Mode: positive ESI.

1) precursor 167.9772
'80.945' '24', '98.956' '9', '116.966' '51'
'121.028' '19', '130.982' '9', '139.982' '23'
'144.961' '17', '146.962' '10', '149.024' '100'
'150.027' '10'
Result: Reads as inorganic or metal-containing ion. Retention time: 0.1 min.

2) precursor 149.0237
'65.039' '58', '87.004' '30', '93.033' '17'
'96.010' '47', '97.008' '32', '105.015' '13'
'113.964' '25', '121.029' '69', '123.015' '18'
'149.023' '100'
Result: No confident match or formula. Retention time: 1.0 min.

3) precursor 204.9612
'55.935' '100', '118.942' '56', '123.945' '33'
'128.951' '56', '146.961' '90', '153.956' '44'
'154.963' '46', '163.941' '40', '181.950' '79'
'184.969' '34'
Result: Reads as inorganic or metal-containing ion. Retention time: 1.8 min.

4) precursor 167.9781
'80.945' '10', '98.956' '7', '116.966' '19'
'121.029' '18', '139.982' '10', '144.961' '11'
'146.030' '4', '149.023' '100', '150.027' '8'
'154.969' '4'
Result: Reads as inorganic or metal-containing ion. This scan alone may not settle the call. Retention time: 1.9 min.

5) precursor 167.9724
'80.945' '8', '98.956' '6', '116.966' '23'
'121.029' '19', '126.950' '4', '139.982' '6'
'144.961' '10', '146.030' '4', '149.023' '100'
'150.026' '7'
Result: Reads as inorganic or metal-containing ion. Retention time: 1.9 min.

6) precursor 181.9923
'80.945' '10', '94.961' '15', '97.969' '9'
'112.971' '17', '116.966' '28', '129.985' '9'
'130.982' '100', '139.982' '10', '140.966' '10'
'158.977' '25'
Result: Reads as inorganic or metal-containing ion. Retention time: 2.6 min.

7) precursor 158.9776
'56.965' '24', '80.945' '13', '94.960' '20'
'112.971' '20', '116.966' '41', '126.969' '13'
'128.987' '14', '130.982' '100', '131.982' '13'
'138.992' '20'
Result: Reads as inorganic or metal-containing ion. Retention time: 2.9 min.

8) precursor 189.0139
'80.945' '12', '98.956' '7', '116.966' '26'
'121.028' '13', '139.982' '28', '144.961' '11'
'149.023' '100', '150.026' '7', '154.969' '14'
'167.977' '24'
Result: Reads as inorganic or metal-containing ion. Retention time: 5.3 min.

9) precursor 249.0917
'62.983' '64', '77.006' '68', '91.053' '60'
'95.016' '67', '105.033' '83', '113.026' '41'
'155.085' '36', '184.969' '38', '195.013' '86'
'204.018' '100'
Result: By mass alone: 155.085 C12H11+. Retention time: 6.2 min.

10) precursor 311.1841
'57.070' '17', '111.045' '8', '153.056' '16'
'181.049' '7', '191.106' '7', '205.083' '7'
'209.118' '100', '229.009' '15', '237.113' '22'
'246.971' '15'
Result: Ion formula probably C17H27O5+. The call may need more than this one scan. Retention time: 7.7 min.
Peaks: 237.113: C13H17O4+ | 209.118: C12H17O3+ | 191.106: C12H15O2+ | 181.049: C9H9O4+ | 111.045: C6H7O2+ | 57.070: C4H9+

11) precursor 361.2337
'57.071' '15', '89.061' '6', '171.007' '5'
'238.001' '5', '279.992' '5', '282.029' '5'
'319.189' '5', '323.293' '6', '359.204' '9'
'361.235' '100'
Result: Ion formula probably C20H34NaO4+. This scan alone may not settle the call. Retention time: 8.0 min.

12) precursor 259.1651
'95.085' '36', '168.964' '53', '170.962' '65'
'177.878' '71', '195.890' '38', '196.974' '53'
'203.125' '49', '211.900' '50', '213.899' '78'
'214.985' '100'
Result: By mass alone: 95.085 C7H11+. Retention time: 8.3 min.

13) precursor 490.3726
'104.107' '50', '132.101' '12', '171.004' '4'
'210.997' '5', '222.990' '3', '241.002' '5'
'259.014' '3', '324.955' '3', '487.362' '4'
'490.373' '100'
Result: [M+H]+ of C26H51NO7; a weak lead is LDGCC 16:0, CCCCCCCCCCCCCCCC(=O)OCC(O)COC(OCC[N+](C)(C)C)C(=O)[O-] or something close to it. This scan alone may not settle the call. Retention time: 8.5 min.
Peaks: 490.373: C26H52NO7+ precursor | 132.101: C6H14NO2+ | 104.107: C5H14NO+
Structure candidates, most likely first: LDGCC 16:0, CCCCCCCCCCCCCCCC(=O)OCC(O)COC(OCC[N+](C)(C)C)C(=O)[O-] as [M+H]+, p=0.12 | LDGCC 16:0, CCCCCCCCCCCCCCCC(=O)OCC(O)COC(OCC[N+](C)(C)C)C(=O)O as [M]+, p=0.04 | not listed, p=0.84

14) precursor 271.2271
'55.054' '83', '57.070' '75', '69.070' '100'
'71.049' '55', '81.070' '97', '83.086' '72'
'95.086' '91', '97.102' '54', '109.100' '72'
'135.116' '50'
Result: By mass alone: 97.102 C7H13+, 95.086 C7H11+, 83.086 C6H11+, 81.070 C6H9+, 71.049 C4H7O+, 69.070 C5H9+, 57.070 C4H9+, 55.054 C4H7+. Retention time: 8.6 min.

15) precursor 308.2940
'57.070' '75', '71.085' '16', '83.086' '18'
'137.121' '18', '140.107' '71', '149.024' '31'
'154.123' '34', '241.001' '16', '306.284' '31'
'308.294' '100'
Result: Candidate ion formulas, none certain: C20H38NO+ (47% of fragment height). By mass alone: 154.123 C9H16NO+, 83.086 C6H11+, 71.085 C5H11+, 57.070 C4H9+. Retention time: 9.0 min.

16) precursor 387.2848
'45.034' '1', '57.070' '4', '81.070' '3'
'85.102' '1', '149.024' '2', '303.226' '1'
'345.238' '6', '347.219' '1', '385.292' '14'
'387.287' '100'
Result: By mass alone: 85.102 C6H13+, 81.070 C6H9+, 57.070 C4H9+, 45.034 C2H5O+. Retention time: 9.6 min.

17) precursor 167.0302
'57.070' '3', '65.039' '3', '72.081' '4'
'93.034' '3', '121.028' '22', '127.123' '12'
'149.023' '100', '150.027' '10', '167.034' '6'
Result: C8H7O4+; most likely C8H6O4 as [M+H]+. No structure assigned. Retention time: 9.8 min.
Peaks: 167.034: C8H7O4+ precursor | 149.023: C8H5O3+ | 121.028: C7H5O2+
Structure candidates for C8H6O4 [M+H]+, most likely first: Terephthalic acid, O=C(O)c1ccc(C(=O)O)cc1, p=0.10 | 3-(2-formylfuran-3-yl)prop-2-enoic acid, O=Cc1occc1C=CC(=O)O, p=0.05 | not listed, p=0.85

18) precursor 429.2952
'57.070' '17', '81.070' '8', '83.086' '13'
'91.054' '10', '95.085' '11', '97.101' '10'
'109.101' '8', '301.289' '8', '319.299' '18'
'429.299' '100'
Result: C25H42NaO4+; most likely C25H42O4 as [M+Na]+. No structure assigned. This ion alone may not settle the call. Retention time: 10.1 min.
Peaks: 429.299: C25H42NaO4+ precursor | 319.299: C22H39O+ | 301.289: C22H37+ | 109.101: C8H13+ | 97.101: C7H13+ | 95.085: C7H11+ | 91.054: C7H7+ | 83.086: C6H11+ | 81.070: C6H9+ | 57.070: C4H9+

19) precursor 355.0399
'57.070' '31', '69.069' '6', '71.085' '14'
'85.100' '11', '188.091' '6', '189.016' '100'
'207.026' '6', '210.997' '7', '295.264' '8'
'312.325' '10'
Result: Ion formula probably C16H12NaO8+. Retention time: 11.2 min.
Peaks: 207.026: C8H8NaO5+ | 189.016: C8H6NaO4+

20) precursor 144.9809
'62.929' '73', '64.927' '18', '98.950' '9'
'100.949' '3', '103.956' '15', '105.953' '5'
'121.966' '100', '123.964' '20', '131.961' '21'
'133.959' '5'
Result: Reads as inorganic or metal-containing ion. Retention time: 12.0 min.

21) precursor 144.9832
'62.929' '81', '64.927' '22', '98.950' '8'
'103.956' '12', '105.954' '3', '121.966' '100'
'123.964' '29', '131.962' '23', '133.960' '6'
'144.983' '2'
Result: Reads as inorganic or metal-containing ion. Retention time: 12.3 min.

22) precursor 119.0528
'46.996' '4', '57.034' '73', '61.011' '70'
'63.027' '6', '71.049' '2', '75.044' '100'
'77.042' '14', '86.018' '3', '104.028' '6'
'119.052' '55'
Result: C5H11OS+; most likely C5H10OS as [M+H]+. No structure assigned. Retention time: 12.3 min.
Peaks: 119.052: C5H11OS+ precursor | 77.042: C3H9S+ | 63.027: C2H7S+ | 61.011: C2H5S+ | 57.034: C3H5O+ | 46.996: CH3S+

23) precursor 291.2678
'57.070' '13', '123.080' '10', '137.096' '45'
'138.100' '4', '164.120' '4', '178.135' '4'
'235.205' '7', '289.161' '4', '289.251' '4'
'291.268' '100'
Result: Ion formula probably C20H35O+. This scan alone may not settle the call. Retention time: 12.8 min.
Peaks: 291.268: C20H35O+ precursor | 235.205: C16H27O+ | 137.096: C9H13O+ | 123.080: C8H11O+ | 57.070: C4H9+

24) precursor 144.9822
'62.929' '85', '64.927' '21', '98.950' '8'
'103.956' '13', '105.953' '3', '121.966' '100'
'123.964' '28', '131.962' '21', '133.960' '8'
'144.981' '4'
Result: Reads as inorganic or metal-containing ion. Retention time: 12.9 min.

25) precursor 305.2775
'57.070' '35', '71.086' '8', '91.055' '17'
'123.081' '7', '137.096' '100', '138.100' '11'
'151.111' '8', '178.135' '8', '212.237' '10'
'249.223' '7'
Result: Candidate ion formulas, none certain: C16H37N2O3+ (65% of fragment height). By mass alone: 91.055 C7H7+, 71.086 C5H11+, 57.070 C4H9+. Retention time: 13.7 min.

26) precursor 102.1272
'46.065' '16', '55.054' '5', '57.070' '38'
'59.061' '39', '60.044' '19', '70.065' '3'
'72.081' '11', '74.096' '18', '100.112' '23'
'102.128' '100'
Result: C6H16N+; most likely C6H15N as [M+H]+. No structure assigned. Likely class: Organonitrogen compounds. Retention time: 14.2 min.
Peaks: 102.128: C6H16N+ precursor | 74.096: C4H12N+ | 72.081: C4H10N+ | 57.070: C4H9+ | 55.054: C4H7+ | 46.065: C2H8N+
Structure candidates for C6H15N [M+H]+, most likely first: N,N-dimethylbutylamine, CCCCN(C)C, p=0.20 | Triethylamine, CCN(CC)CC, p=0.11 | hexylamine, CCCCCCN, p=0.04 | not listed, p=0.65

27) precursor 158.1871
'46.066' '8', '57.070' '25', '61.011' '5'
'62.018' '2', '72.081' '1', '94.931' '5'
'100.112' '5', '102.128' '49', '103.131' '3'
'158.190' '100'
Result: No confident match or formula. Retention time: 15.0 min.

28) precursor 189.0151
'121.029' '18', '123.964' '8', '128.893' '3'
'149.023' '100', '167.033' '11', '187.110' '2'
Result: C8H6NaO4+; most likely C8H6O4 as [M+Na]+. No structure assigned. This scan alone may not settle the call. Retention time: 15.1 min.
Peaks: 149.023: C8H5O3+ | 121.029: C7H5O2+
Structure candidates for C8H6O4 [M+Na]+, most likely first: Terephthalic acid, O=C(O)c1ccc(C(=O)O)cc1, p=0.28 | not listed, p=0.72

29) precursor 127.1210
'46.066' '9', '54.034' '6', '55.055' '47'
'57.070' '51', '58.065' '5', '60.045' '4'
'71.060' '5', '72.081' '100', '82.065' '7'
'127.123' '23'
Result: By mass alone: 46.066 C2H8N+. Retention time: 15.3 min.

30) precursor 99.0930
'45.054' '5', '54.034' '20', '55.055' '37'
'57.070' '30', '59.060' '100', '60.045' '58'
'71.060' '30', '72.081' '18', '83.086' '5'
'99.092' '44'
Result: C5H11N2+; most likely C5H10N2 as [M+H]+. No structure assigned. Retention time: 15.4 min.
Peaks: 99.092: C5H11N2+ precursor | 72.081: C4H10N+ | 71.060: C3H7N2+ | 59.060: C2H7N2+ | 57.070: C4H9+ | 55.055: C4H7+ | 54.034: C3H4N+

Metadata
Organism or sample type: Taonia atomaria
Acquired on: LCMS-qTOF
Preparation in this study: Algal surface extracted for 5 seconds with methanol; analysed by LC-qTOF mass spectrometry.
Extract: methanol, 5 s surface rinse
Material: algal surface extract
Study: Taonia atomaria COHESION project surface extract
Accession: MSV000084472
